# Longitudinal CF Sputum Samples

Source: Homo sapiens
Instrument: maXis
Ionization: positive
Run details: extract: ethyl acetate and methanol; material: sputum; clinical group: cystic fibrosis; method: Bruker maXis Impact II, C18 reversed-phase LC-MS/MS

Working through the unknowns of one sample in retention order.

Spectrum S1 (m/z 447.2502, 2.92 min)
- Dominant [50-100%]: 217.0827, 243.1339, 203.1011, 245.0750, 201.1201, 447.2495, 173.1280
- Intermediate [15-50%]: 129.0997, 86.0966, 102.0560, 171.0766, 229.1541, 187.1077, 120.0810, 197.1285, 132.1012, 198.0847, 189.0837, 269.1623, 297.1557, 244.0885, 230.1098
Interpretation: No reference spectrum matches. Formula: undetermined. Low-mass fragments fit 173.1280 C8H17N2O2+, 132.1012 C6H14NO2+, 120.0810 C8H10N+, 86.0966 C5H12N+.

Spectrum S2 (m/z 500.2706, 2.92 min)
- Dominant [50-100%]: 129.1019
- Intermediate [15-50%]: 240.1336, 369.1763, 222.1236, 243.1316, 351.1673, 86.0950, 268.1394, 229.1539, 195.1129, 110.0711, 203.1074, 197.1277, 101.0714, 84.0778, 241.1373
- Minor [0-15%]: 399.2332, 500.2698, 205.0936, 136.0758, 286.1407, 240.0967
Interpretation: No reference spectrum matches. Formula: undetermined. Low-mass fragments fit 136.0758 C8H10NO+, 129.1019 C6H13N2O+, 110.0711 C5H8N3+.

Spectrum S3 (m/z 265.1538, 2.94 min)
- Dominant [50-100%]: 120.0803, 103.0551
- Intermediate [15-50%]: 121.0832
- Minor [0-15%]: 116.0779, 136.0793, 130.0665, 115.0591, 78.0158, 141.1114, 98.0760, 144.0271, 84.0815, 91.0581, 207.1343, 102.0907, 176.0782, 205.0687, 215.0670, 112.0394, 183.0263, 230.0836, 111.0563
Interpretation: Ion C14H21N2O3+, likely [M+H]+ of C14H20N2O3; structure open. Class: Carboxylic acids and derivatives.
Fragment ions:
- 84.0815: C5H10N+ loss of C9H11NO3
- 102.0907: C5H12NO+ loss of C9H9NO2
- 112.0394: C5H6NO2+ loss of C9H15NO
- 120.0803: C8H10N+ loss of C6H11NO3
Structure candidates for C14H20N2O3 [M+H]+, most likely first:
- Phenylalanylvaline, CC(C)C(NC(=O)C(N)Cc1ccccc1)C(=O)O 14%
- Valylphenylalanine, CC(C)C(N)C(=O)NC(Cc1ccccc1)C(=O)O 4%
- none of these 82%

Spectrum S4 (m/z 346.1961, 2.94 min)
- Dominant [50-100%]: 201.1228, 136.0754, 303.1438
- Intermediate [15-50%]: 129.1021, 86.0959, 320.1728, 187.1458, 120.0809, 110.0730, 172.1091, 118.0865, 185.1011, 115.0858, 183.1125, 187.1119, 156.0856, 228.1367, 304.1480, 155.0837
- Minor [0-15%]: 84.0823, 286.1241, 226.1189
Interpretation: Ion C15H28N3O6+, likely [M+H]+ of C15H27N3O6; structure open. A better scan would help confirm this.
Fragment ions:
- 86.0959: C5H12N+
- 115.0858: C5H11N2O+
- 118.0865: C5H12NO2+
- 120.0809: C8H10N+
- 129.1021: C6H13N2O+
- 136.0754: C8H10NO+
- 183.1125: C9H15N2O2+ loss of C6H13NO4
- 187.1119: C13H15O+ loss of C2H13N3O5
- 201.1228: C9H17N2O3+ loss of C6H11NO3
- 226.1189: C10H16N3O3+ loss of C5H12O3
Structure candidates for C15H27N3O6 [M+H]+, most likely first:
- Asp-Ile-Val, CCC(C)C(NC(=O)C(N)CC(=O)O)C(=O)NC(C(=O)O)C(C)C 13%
- Asp-Leu-Val, CC(C)CC(NC(=O)C(N)CC(=O)O)C(=O)NC(C(=O)O)C(C)C 11%
- none of these 76%

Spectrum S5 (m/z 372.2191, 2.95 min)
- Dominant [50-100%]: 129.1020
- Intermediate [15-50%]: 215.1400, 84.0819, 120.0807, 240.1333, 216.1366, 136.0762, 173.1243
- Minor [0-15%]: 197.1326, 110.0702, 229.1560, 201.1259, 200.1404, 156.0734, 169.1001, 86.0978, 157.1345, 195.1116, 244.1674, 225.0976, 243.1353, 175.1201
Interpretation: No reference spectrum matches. Formula: undetermined. Low-mass fragments fit 129.1020 C6H13N2O+, 120.0807 C8H10N+.

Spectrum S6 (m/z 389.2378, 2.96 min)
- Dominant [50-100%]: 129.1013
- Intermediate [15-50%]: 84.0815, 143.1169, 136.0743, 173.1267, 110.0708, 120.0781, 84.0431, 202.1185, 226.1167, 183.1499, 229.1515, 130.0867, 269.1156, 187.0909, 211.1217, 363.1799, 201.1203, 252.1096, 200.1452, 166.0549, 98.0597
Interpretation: Best ion formula, uncertain: C17H33N4O6+. This ion alone may not settle the call.
Fragment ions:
- 84.0815: C5H10N+
- 98.0597: C5H8NO+
- 110.0708: C5H8N3+
- 129.1013: C6H13N2O+
- 130.0867: C6H12NO2+
- 136.0743: C6H8N4+•
- 143.1169: C7H15N2O+
- 202.1185: C8H16N3O3+ loss of C9H17NO3
- 211.1217: C14H15N2+ loss of C3H18N2O6

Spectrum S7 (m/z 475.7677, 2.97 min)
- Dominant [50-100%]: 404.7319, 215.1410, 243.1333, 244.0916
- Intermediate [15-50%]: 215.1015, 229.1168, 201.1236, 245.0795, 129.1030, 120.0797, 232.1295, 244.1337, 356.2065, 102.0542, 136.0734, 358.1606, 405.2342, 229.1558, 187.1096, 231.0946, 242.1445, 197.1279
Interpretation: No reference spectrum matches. Formula: undetermined. Low-mass fragments fit 102.0542 C4H8NO2+.

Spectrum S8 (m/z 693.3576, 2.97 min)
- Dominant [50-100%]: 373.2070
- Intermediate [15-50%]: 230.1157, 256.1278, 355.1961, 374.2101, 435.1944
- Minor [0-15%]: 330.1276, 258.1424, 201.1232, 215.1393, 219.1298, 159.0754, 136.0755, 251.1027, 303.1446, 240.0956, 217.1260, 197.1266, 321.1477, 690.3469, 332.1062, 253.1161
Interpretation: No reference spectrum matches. Formula: undetermined. Low-mass fragments fit 136.0755 C8H10NO+.

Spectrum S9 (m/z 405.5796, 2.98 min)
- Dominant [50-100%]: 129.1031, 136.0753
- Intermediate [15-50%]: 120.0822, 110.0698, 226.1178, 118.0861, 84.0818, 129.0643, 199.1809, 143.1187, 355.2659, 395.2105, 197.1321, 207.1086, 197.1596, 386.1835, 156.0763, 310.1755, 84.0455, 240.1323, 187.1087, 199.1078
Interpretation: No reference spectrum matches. Formula: undetermined. Low-mass fragments fit 156.0763 C6H10N3O2+, 136.0753 C8H10NO+, 118.0861 C5H12NO2+.

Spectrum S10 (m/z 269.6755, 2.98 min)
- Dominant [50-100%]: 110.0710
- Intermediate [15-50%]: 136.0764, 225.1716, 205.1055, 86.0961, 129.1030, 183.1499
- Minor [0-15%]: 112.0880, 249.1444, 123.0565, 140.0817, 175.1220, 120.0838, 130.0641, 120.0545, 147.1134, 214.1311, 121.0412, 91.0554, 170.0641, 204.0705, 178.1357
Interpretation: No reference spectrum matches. Formula: undetermined.

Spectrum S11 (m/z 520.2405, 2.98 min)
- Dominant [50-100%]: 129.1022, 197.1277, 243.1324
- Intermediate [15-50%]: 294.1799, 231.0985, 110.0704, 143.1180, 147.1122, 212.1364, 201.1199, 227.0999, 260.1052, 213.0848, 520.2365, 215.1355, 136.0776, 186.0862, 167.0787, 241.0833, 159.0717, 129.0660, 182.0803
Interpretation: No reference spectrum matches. Formula: undetermined. Low-mass fragments fit 147.1122 C6H15N2O2+, 143.1180 C7H15N2O+, 129.1022 C6H13N2O+, 129.0660 C5H9N2O2+, 110.0704 C5H8N3+.

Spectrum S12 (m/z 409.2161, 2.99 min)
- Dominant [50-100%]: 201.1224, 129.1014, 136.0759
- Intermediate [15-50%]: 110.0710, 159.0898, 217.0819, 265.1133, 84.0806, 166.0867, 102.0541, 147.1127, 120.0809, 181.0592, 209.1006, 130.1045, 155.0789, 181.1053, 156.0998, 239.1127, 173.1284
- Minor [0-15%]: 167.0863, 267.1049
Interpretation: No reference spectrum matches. Formula: undetermined. Low-mass fragments fit 173.1284 C8H17N2O2+, 147.1127 C6H15N2O2+, 136.0759 C8H10NO+, 120.0809 C8H10N+, 110.0710 C5H8N3+, 102.0541 C4H8NO2+, 84.0806 C5H10N+.

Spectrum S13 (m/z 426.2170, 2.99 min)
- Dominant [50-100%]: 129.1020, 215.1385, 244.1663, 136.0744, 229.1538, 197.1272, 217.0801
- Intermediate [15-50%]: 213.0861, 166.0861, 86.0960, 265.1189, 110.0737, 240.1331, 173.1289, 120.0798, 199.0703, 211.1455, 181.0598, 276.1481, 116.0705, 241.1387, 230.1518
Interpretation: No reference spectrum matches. Formula: undetermined. Low-mass fragments fit 166.0861 C9H12NO2+, 129.1020 C6H13N2O+, 116.0705 C5H10NO2+, 86.0960 C5H12N+.

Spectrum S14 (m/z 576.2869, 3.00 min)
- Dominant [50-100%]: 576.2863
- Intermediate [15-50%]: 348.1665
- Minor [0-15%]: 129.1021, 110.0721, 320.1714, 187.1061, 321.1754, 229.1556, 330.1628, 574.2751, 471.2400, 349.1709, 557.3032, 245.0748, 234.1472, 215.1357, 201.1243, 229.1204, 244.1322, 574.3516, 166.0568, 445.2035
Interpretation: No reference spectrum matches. Formula: undetermined. Low-mass fragments fit 129.1021 C6H13N2O+.

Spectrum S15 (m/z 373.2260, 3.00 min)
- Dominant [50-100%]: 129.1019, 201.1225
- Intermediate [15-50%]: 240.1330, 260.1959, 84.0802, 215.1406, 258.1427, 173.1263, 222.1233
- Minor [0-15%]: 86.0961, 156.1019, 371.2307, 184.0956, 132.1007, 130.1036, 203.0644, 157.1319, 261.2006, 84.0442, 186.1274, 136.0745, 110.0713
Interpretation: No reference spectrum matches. Formula candidates: C17H33N4O3S+, score 0.21. Low-mass fragments fit 156.1019 C8H14NO2+, 129.1019 C6H13N2O+, 110.0713 C5H8N3+, 86.0961 C5H12N+, 84.0802 C5H10N+, 84.0442 C4H6NO+.
